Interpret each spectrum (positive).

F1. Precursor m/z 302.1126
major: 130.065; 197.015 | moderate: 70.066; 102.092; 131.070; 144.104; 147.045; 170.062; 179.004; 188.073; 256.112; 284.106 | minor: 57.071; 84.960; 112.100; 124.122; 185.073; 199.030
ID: Ranked ion formulas (unconfirmed): C15H16N3O4+ (41% of fragment height). Fragments with one fitting formula: 130.065 C9H8N+, 102.092 C5H12NO+, 70.066 C4H8N+. Elutes at 1.7 min.

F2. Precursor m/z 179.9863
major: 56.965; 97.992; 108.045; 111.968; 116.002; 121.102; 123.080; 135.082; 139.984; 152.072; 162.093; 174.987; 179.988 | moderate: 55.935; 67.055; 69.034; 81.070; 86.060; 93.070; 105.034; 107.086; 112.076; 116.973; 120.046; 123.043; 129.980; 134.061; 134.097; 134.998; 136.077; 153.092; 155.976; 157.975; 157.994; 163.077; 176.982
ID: Unassigned. Elutes at 1.9 min.

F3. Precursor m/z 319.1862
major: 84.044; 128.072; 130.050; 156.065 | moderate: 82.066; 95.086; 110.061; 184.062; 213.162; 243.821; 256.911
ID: Ion formula probably C14H27N2O6+. (p = 0.69). Elutes at 1.8 min.
Peak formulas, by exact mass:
82.066: C5H8N+
84.044: C4H6NO+
95.086: C7H11+
130.050: C5H8NO3+
156.065: C7H10NO3+

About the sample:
Source: Homo sapiens
Acquired on: Q Exactive
Preparation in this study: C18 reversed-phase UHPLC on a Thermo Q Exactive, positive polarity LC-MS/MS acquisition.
Run details: material: blood plasma; method: C18 RP-UHPLC, positive mode, Q Exactive
Project: ONR HumanStudy
